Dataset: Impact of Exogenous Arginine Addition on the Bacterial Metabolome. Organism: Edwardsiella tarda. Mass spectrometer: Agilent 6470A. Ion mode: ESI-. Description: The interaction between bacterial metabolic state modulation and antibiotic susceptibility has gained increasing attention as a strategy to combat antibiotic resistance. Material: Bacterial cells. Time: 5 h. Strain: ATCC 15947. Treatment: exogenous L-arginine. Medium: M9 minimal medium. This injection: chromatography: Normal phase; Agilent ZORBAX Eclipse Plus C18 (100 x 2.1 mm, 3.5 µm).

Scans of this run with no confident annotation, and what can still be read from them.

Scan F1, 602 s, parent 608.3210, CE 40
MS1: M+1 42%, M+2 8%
**+++ (20-100%)** 78.9577 [O3P-]; 152.9947 [C3H6O5P-]; 267.2327 [C17H31O2-]; 576.2949 [C27H47NO10P- (loss of CH4O)]
**++ (5-20%)** 96.9682 [H2O4P-]; 464.2783 [C22H43NO7P- (loss of C6H8O4)]
**+ (0-5%)** 196.0371 [C5H11NO5P-]; 577.2977
What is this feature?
Tentative composition C28H51NO11P-.

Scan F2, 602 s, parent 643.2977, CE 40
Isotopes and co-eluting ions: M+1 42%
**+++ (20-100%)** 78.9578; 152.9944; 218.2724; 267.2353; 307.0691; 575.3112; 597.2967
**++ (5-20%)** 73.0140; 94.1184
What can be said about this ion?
Tentative composition C28H49N2NaO11P-. Another ion of the same compound would help confirm this.

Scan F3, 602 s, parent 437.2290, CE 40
**+++ (20-100%)** 267.2328 [C17H31O2- (loss of C3H7O6P)]; 268.2363; 269.2393
**++ (5-20%)** 78.9578 [O3P-]
Identity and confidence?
Tentative composition C20H38O8P-. Another ion of the same compound would help confirm this. The spectrum may be mixed.

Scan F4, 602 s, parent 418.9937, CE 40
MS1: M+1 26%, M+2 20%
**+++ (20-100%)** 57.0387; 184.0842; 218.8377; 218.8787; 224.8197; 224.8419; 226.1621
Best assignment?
Likely inorganic or metal-containing ion.

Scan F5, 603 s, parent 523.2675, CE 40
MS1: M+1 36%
**+++ (20-100%)** 78.9577 [O3P-]; 112.9846; 152.9948 [C3H6O5P-]; 250.9632; 267.2330 [C17H31O2-]; 523.2682 [C24H44O10P- precursor]
**++ (5-20%)** 62.8970
Best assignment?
Tentative composition C24H44O10P-.

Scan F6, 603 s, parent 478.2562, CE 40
**+++ (20-100%)** 78.9578 [O3P-]; 152.9949 [C3H6O5P-]; 217.9763; 218.0033; 253.2164 [C16H29O2-]; 267.2328 [C17H31O2-]; 281.2488 [C18H33O2- (loss of C4H8NO6P)]
**++ (5-20%)** 74.8761; 126.9381; 171.0052 [C3H8O6P-]
What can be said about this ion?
Tentative composition C22H41NO8P-. Class: Glycerophospholipids. The spectrum may be mixed.

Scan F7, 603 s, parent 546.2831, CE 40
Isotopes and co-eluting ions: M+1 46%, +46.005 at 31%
**+++ (20-100%)** 78.9578 [O3P-]; 152.9950 [C3H6O5P-]; 217.9875; 253.2178 [C16H29O2-]; 267.2325 [C17H31O2-]; 546.2826 [C26H45NO9P- precursor]
**++ (5-20%)** 129.0993; 171.1828; 206.8970; 217.9383; 224.8348; 367.7279
What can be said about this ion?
Tentative composition C26H45NO9P-.

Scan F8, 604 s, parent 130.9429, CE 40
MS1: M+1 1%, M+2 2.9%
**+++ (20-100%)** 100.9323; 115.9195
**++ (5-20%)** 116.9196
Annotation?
Likely inorganic or metal-containing ion.
